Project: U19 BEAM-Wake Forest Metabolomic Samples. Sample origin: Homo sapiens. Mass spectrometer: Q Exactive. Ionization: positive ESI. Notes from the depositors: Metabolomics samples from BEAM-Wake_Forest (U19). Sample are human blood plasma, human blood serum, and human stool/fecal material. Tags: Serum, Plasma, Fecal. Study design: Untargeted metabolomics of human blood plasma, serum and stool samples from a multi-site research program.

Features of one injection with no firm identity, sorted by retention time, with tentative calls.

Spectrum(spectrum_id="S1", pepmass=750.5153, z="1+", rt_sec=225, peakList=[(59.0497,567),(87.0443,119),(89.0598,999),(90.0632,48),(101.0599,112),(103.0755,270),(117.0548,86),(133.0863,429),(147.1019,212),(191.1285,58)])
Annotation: Candidate ion formulas, none certain: C42H72NO10+ 0.80. Top candidate: [M+H]+ of C42H71NO10. Assuming C42H72NO10+: assigned ions: 191.1285 C9H19O4+, 147.1019 C7H15O3+, 117.0548 C5H9O3+, 103.0755 C5H11O2+, 101.0599 C5H9O2+, 87.0443 C4H7O2+, 59.0497 C3H7O+.

Spectrum(spectrum_id="S2", pepmass=201.1491, z="1+", rt_sec=228, peakList=[(81.0701,595,"C6H9+"),(83.0857,320,"C6H11+"),(95.0856,605,"C7H11+"),(97.1012,204,"C7H13+"),(107.0856,241,"C8H11+ (loss of C3H10O3)"),(128.9510,999),(137.1330,405,"C10H17+ (loss of CH2O2 + H2O)"),(146.9617,188),(147.1171,280,"C11H15+ (loss of 3 H2O)"),(201.1491,404,"precursor")])
Annotation: C11H21O3+; most likely C11H20O3 as [M+H]+. No structure assigned. Estimated probability 0.93.
Candidates for C11H20O3 [M+H]+, with the chance of each: 9-acetyl pelargonic acid, CC(=O)CCCCCCCCC(=O)O: 0.10; other: 0.90

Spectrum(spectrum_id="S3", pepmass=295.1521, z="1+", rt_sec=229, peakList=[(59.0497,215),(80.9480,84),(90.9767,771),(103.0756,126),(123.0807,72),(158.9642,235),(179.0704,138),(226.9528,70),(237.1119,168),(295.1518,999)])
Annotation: Ion formula probably C14H24NaO5+. Another ion of the same compound would help confirm this.

Spectrum(spectrum_id="S4", pepmass=500.2511, z="1+", rt_sec=229, peakList=[(59.0496,156,"C3H7O+"),(89.0598,238,"C4H9O2+"),(141.0187,210,"C6H5O4+"),(151.0755,999,"C9H11O2+"),(163.0755,190,"C10H11O2+"),(191.1069,419,"C12H15O2+"),(271.1695,194,"C18H23O2+"),(289.1799,765,"C18H25O3+"),(290.1828,151),(307.1902,131,"C18H27O4+")])
Annotation: Ion formula probably C24H38NO10+. This scan alone may not settle the call. Estimated probability 0.66.

Spectrum(spectrum_id="S5", pepmass=427.1935, z="1+", rt_sec=231, peakList=[(57.0704,172,"C4H9+"),(59.0496,753,"C3H7O+"),(87.0441,111,"C4H7O2+"),(89.0598,740,"C4H9O2+"),(101.0598,120,"C5H9O2+"),(101.0962,120,"C6H13O+"),(103.0755,205,"C5H11O2+"),(133.0861,353,"C6H13O3+"),(159.1380,266,"C9H19O2+"),(427.1941,999,"precursor")])
Annotation: C19H32NaO9+; most likely C19H32O9 as [M+Na]+. No structure assigned. Another ion of the same compound would help confirm this. Estimated probability 0.85.

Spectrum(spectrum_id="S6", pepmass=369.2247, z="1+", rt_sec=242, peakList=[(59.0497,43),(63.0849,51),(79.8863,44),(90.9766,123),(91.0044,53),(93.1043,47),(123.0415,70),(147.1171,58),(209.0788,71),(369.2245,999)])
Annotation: Ion formula probably C18H34NaO6+. Another ion of the same compound would help confirm this.

Spectrum(spectrum_id="S7", pepmass=483.2567, z="1+", rt_sec=253, peakList=[(59.0496,82,"C3H7O+"),(64.9778,35),(87.0442,41,"C4H7O2+"),(89.0599,136,"C4H9O2+"),(91.8882,37),(101.0597,32,"C5H9O2+"),(103.0755,40,"C5H11O2+"),(133.0864,50,"C6H13O3+"),(162.1127,80),(483.2565,999,"precursor")])
Annotation: C23H40NaO9+; most likely C23H40O9 as [M+Na]+. No structure assigned. Another ion of the same compound would help confirm this. Estimated probability 0.89.

Spectrum(spectrum_id="S8", pepmass=397.2198, z="1+", rt_sec=261, peakList=[(57.0703,97,"C4H9+"),(59.0496,124,"C3H7O+"),(89.0599,244,"C4H9O2+"),(90.9766,49),(133.0864,80,"C6H13O3+"),(169.0475,46,"C6H10NaO4+"),(240.0547,35),(259.0001,35),(293.2483,34),(397.2200,999,"precursor")])
Annotation: Ion formula probably C19H34NaO7+. Another ion of the same compound would help confirm this. Estimated probability 0.63.

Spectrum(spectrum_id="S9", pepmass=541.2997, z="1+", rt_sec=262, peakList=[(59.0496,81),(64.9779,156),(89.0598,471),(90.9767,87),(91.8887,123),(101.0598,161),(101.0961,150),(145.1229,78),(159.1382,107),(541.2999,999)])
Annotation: By mass alone: 159.1382 C9H19O2+, 145.1229 C8H17O2+, 101.0961 C6H13O+, 101.0598 C5H9O2+, 89.0598 C4H9O2+, 59.0496 C3H7O+. Possible markers: 89.0598 (polyethylene glycol unit).

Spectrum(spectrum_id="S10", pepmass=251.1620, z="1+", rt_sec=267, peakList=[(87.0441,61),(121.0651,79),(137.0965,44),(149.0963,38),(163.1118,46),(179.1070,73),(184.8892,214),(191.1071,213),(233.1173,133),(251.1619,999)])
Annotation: Composition C13H24NaO3+; not identified further. Another ion of the same compound would help confirm this.

Spectrum(spectrum_id="S11", pepmass=406.2434, z="1+", rt_sec=272, peakList=[(97.1013,184,"C7H13+"),(125.0964,324,"C8H13O+"),(129.0549,155,"C6H9O3+"),(189.1126,253,"C9H17O4+"),(201.1127,175,"C10H17O4+"),(229.1436,999,"C12H21O4+"),(230.1469,157),(243.1592,408,"C13H23O4+"),(257.1748,217,"C14H25O4+"),(371.2430,373)])
Annotation: C19H36NO8+; most likely C19H32O8 as [M+NH4]+. No structure assigned. Estimated probability 0.87.

Spectrum(spectrum_id="S12", pepmass=217.1436, z="1+", rt_sec=273, peakList=[(80.9481,423),(83.0856,157,"C6H11+"),(97.1013,678,"C7H13+"),(107.0858,233,"C8H11+"),(125.0964,778,"C8H13O+ (loss of C3H8O3)"),(128.9511,346),(135.0806,203,"C9H11O+ (loss of C2H10O3)"),(176.9722,999),(194.9829,148),(203.1287,389,"C10H19O4+ (loss of CH2)")])
Annotation: Composition C11H21O4+; not identified further. Class: Fatty Acyls. Estimated probability 0.97.

Spectrum(spectrum_id="S13", pepmass=378.2850, z="1+", rt_sec=276, peakList=[(69.0702,275,"C5H9+"),(97.1013,197,"C7H13+"),(125.0964,353,"C8H13O+"),(171.1017,253,"C9H15O3+"),(189.1126,465,"C9H17O4+"),(239.1642,81),(257.1748,999),(258.1783,161),(343.2480,910,"C19H35O5+ (loss of H2O + NH3)"),(344.2514,226)])
Annotation: C19H40NO6+; most likely C19H36O6 as [M+NH4]+. No structure assigned. Estimated probability 0.99.
Candidates for C19H36O6 [M+NH4]+, with the chance of each: CC(C)(CO)COC(=O)CCCCCCCC(=O)OCC(C)(C)CO (in silico): 0.19; bis(5-hydroxypentyl) nonanedioate, O=C(CCCCCCCC(=O)OCCCCCO)OCCCCCO: 0.04; other: 0.77

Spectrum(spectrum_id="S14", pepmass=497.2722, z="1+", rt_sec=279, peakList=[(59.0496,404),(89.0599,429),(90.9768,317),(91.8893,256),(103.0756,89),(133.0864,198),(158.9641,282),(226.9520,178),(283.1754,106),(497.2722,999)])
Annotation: Ion formula probably C24H42NaO9+. Another ion of the same compound would help confirm this.

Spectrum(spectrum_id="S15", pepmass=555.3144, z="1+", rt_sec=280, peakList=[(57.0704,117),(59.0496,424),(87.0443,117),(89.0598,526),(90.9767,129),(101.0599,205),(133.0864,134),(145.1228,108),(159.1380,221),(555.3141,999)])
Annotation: By mass alone: 159.1380 C9H19O2+, 145.1228 C8H17O2+, 133.0864 C6H13O3+, 101.0599 C5H9O2+, 89.0598 C4H9O2+, 87.0443 C4H7O2+, 59.0496 C3H7O+, 57.0704 C4H9+. Possible markers: 133.0864 (polyethylene glycol unit), 89.0598 (polyethylene glycol unit). Candidate ion formulas, none certain: C27H48NaO10+ 0.23.

Spectrum(spectrum_id="S16", pepmass=489.3061, z="1+", rt_sec=298, peakList=[(59.0496,617,"C3H7O+"),(69.0703,531,"C5H9+"),(89.0598,540,"C4H9O2+"),(111.0442,332,"C6H7O2+"),(125.0967,253,"C8H13O+"),(189.1128,258,"C9H17O4+"),(215.1283,463,"C11H19O4+"),(257.1749,999,"C14H25O4+"),(343.2482,348,"C19H35O5+"),(471.2950,291,"C25H43O8+ (loss of H2O)")])
Annotation: C25H45O9+; most likely C25H44O9 as [M+H]+. No structure assigned. This scan alone may not settle the call. Estimated probability 0.88.

Spectrum(spectrum_id="S17", pepmass=389.2905, z="1+", rt_sec=308, peakList=[(59.0497,129,"C3H7O+"),(69.0703,323,"C5H9+"),(71.0858,137,"C5H11+"),(135.1172,227,"C10H15+"),(149.0236,999),(184.8895,193),(217.1436,262,"C11H21O4+"),(285.2061,755,"C16H29O4+"),(286.2093,144),(371.2796,376,"C21H39O5+ (loss of H2O)")])
Annotation: C21H41O6+; most likely C21H40O6 as [M+H]+. No structure assigned. Estimated probability 0.76.

Spectrum(spectrum_id="S18", pepmass=467.2617, z="1+", rt_sec=322, peakList=[(51.9176,70),(57.0705,86,"C4H9+"),(89.0599,100,"C4H9O2+"),(90.9767,78),(91.8898,86),(95.0856,114,"C7H11+"),(128.9535,87),(225.1099,198,"C10H18NaO4+"),(327.2892,216,"C20H39O3+"),(467.2621,999,"precursor")])
Annotation: Ion formula probably C23H40NaO8+. Another ion of the same compound would help confirm this. Estimated probability 0.80.

Spectrum(spectrum_id="S19", pepmass=506.3342, z="1+", rt_sec=323, peakList=[(101.0599,608,"C5H9O2+"),(125.0965,696,"C8H13O+"),(129.0550,928,"C6H9O3+"),(215.1281,908,"C11H19O4+"),(229.1438,509,"C12H21O4+"),(243.1593,999,"C13H23O4+"),(257.1746,553,"C14H25O4+"),(271.1905,666,"C15H27O4+"),(287.1852,625,"C15H27O5+"),(343.2484,556,"C19H35O5+")])
Annotation: Ion formula probably C25H48NO9+. This scan alone may not settle the call. Estimated probability 0.61.

Spectrum(spectrum_id="S20", pepmass=548.3816, z="1+", rt_sec=327, peakList=[(69.0702,386,"C5H9+"),(97.1013,295,"C7H13+"),(125.0964,474,"C8H13O+"),(171.1017,266,"C9H15O3+"),(189.1126,582,"C9H17O4+"),(257.1748,999,"C14H25O4+"),(258.1783,164),(343.2480,205,"C19H35O5+"),(427.2692,165),(513.3436,205,"C28H49O8+ (loss of H2O + NH3)")])
Annotation: C28H54NO9+; most likely C28H50O9 as [M+NH4]+. No structure assigned. Estimated probability 0.76.

Spectrum(spectrum_id="S21", pepmass=331.2480, z="1+", rt_sec=328, peakList=[(69.0702,242,"C5H9+"),(83.0857,184,"C6H11+"),(97.1013,451,"C7H13+"),(125.0965,637,"C8H13O+"),(149.1328,240,"C11H17+"),(171.1017,485,"C9H15O3+"),(189.1126,999,"C9H17O4+"),(245.1747,469,"C13H25O4+ (loss of C5H10O)"),(257.1749,425,"C14H25O4+ (loss of C4H10O)"),(313.2375,409,"C18H33O4+ (loss of H2O)")])
Annotation: Tentatively 1-O-butyl 12-O-(2-hydroxyethyl) dodecanedioate, CCCCOC(=O)CCCCCCCCCCC(=O)OCCO or a related isomer (C18H34O5, [M+H]+). Estimated probability 0.52.

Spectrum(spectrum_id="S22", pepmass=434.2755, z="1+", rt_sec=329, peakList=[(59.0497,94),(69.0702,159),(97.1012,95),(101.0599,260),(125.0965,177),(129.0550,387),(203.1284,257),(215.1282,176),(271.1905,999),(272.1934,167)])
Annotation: Candidate ion formulas, none certain: C21H40NO8+ 0.73. Top candidate: [M+NH4]+ of C21H36O8. Assuming C21H40NO8+: fragment formulas: 271.1905 C15H27O4+, 215.1282 C11H19O4+, 203.1284 C10H19O4+, 129.0550 C6H9O3+, 125.0965 C8H13O+, 101.0599 C5H9O2+, 97.1012 C7H13+, 69.0702 C5H9+, 59.0497 C3H7O+.

Spectrum(spectrum_id="S23", pepmass=448.2909, z="1+", rt_sec=338, peakList=[(59.0496,178,"C3H7O+"),(69.0702,242,"C5H9+"),(97.1013,218,"C7H13+"),(111.0442,257,"C6H7O2+"),(125.0965,383,"C8H13O+"),(203.1281,342,"C10H19O4+"),(229.1440,371,"C12H21O4+"),(243.1590,205,"C13H23O4+"),(271.1905,999,"C15H27O4+"),(272.1933,285)])
Annotation: Ion formula probably C22H42NO8+. Estimated probability 0.61.

Spectrum(spectrum_id="S24", pepmass=562.3953, z="1+", rt_sec=346, peakList=[(59.0496,999,"C3H7O+"),(87.0442,161,"C4H7O2+"),(89.0598,725,"C4H9O2+"),(103.0755,204,"C5H11O2+"),(133.0864,254,"C6H13O3+"),(147.1019,161,"C7H15O3+"),(229.1436,316,"C12H21O4+"),(243.1593,249,"C13H23O4+"),(257.1751,229,"C14H25O4+"),(271.1904,172,"C15H27O4+")])
Annotation: Ion formula probably C29H56NO9+. Estimated probability 0.53.

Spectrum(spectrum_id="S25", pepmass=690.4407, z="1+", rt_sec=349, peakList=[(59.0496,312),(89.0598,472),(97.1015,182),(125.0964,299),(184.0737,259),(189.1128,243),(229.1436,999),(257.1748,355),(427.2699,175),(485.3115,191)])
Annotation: By mass alone: 125.0964 C8H13O+, 97.1015 C7H13+, 89.0598 C4H9O2+, 59.0496 C3H7O+. Possible markers: 89.0598 (polyethylene glycol unit). Candidate ion formulas, none certain: C35H64NO12+ 0.24.

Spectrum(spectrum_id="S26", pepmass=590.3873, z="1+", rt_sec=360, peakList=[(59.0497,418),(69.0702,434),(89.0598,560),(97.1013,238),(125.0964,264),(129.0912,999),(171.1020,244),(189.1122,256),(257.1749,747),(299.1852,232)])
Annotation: By mass alone: 171.1020 C9H15O3+, 129.0912 C7H13O2+, 125.0964 C8H13O+, 97.1013 C7H13+, 89.0598 C4H9O2+, 69.0702 C5H9+, 59.0497 C3H7O+. Possible markers: 89.0598 (polyethylene glycol unit).

Spectrum(spectrum_id="S27", pepmass=599.4146, z="1+", rt_sec=362, peakList=[(59.0496,632,"C3H7O+"),(69.0702,721,"C5H9+"),(89.0598,999),(97.1013,452,"C7H13+"),(125.0964,625,"C8H13O+"),(133.0864,303),(171.1021,386,"C9H15O3+"),(189.1126,781,"C9H17O4+"),(221.1539,287,"C14H21O2+"),(257.1745,550,"C14H25O4+")])
Annotation: Ion formula probably C33H59O9+. Estimated probability 0.56.

Spectrum(spectrum_id="S28", pepmass=655.3822, z="1+", rt_sec=364, peakList=[(59.0496,674,"C3H7O+"),(73.0287,157,"C3H5O2+"),(87.0442,271,"C4H7O2+"),(89.0598,999,"C4H9O2+"),(101.0599,147,"C5H9O2+"),(103.0756,151,"C5H11O2+"),(133.0864,465,"C6H13O3+"),(145.1226,149,"C8H17O2+"),(147.1020,128,"C7H15O3+"),(191.1282,123,"C9H19O4+")])
Annotation: C33H60KO10+; most likely C33H60O10 as [M+K]+. No structure assigned. Another ion of the same compound would help confirm this. Estimated probability 0.84.

Spectrum(spectrum_id="S29", pepmass=762.5039, z="1+", rt_sec=370, peakList=[(69.0703,70,"C5H9+"),(86.0966,96,"C5H12N+"),(89.0598,54),(125.0001,64),(125.0964,63,"C8H13O+"),(171.1018,57,"C9H15O3+"),(184.0738,999),(185.0771,177),(189.1126,57,"C9H17O4+"),(257.1749,135,"C14H25O4+")])
Annotation: Ion formula probably C41H74NNaO8P+. This scan alone may not settle the call. Estimated probability 0.74.

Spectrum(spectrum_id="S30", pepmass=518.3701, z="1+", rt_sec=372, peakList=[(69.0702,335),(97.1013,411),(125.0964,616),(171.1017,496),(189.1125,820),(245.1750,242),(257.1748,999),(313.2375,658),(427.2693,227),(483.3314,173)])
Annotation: By mass alone: 171.1017 C9H15O3+, 125.0964 C8H13O+, 97.1013 C7H13+, 69.0702 C5H9+. Candidate ion formulas, none certain: C27H52NO8+ 0.30.

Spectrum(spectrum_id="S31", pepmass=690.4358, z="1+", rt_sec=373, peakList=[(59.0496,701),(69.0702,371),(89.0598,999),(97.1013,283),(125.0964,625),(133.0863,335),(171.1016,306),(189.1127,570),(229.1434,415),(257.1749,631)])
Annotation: By mass alone: 171.1016 C9H15O3+, 133.0863 C6H13O3+, 125.0964 C8H13O+, 97.1013 C7H13+, 89.0598 C4H9O2+, 69.0702 C5H9+, 59.0496 C3H7O+. Possible markers: 133.0863 (polyethylene glycol unit), 89.0598 (polyethylene glycol unit). Candidate ion formulas, none certain: C35H65NO10P+ 0.11.

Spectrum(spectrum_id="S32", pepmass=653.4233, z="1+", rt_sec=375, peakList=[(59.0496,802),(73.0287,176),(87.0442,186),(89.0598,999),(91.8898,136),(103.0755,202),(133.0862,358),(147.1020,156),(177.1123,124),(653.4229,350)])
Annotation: By mass alone: 147.1020 C7H15O3+, 133.0862 C6H13O3+, 103.0755 C5H11O2+, 89.0598 C4H9O2+, 87.0442 C4H7O2+, 73.0287 C3H5O2+, 59.0496 C3H7O+. Possible markers: 133.0862 (polyethylene glycol unit), 89.0598 (polyethylene glycol unit).

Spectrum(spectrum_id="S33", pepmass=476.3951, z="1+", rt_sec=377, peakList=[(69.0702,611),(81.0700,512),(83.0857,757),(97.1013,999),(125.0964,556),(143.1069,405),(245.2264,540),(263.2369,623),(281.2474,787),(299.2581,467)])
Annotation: Candidate ion formulas, none certain: C26H54NO6+ 0.68. Top candidate: [M+NH4]+ of C26H50O6. Assuming C26H54NO6+: main product ions: 299.2581 C18H35O3+, 245.2264 C18H29+, 143.1069 C8H15O2+, 125.0964 C8H13O+, 97.1013 C7H13+, 83.0857 C6H11+, 81.0700 C6H9+, 69.0702 C5H9+.

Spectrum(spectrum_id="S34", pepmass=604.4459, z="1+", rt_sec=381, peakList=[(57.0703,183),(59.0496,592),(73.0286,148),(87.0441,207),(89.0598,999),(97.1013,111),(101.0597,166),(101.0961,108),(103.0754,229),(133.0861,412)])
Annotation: By mass alone: 133.0861 C6H13O3+, 103.0754 C5H11O2+, 101.0961 C6H13O+, 101.0597 C5H9O2+, 97.1013 C7H13+, 89.0598 C4H9O2+, 87.0441 C4H7O2+, 73.0286 C3H5O2+, 59.0496 C3H7O+, 57.0703 C4H9+. Possible markers: 133.0861 (polyethylene glycol unit), 89.0598 (polyethylene glycol unit).
